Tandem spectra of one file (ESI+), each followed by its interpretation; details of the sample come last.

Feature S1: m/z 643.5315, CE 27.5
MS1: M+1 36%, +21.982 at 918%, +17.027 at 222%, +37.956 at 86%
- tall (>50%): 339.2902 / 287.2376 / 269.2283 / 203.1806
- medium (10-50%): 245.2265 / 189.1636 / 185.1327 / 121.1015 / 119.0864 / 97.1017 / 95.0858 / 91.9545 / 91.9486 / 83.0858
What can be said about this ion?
Likely formula C41H70O5 ([M+H]+, ion C41H71O5+). RT = 12.3 min.
Annotated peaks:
  339.2902 = C21H39O3+
  287.2376 = C20H31O+
  269.2283 = C20H29+
  245.2265 = C18H29+
  203.1806 = C15H23+
  189.1636 = C14H21+
  185.1327 = C14H17+
  121.1015 = C9H13+
  119.0864 = C9H11+
  97.1017 = C7H13+
  95.0858 = C7H11+
  83.0858 = C6H11+

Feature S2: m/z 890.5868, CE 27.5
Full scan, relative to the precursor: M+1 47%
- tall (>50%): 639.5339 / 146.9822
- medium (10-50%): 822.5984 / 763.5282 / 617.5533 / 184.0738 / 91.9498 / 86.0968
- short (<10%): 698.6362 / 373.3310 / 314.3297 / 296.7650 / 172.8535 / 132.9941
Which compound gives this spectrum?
By mass alone: 86.0968 C5H12N+. Formula: undetermined. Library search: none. RT = 12.4 min

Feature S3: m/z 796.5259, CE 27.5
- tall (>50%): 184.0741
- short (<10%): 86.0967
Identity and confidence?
Probably PC 34:2, C42H80NO8P, as [M+K]+. Another ion of the same compound would help confirm this. The spectrum may be mixed. RT = 12.4 min.
Annotated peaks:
  86.0967 = C5H12N+

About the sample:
MS platform: Thermo Q Exactive Orbitrap
Run type: pooled QC
Run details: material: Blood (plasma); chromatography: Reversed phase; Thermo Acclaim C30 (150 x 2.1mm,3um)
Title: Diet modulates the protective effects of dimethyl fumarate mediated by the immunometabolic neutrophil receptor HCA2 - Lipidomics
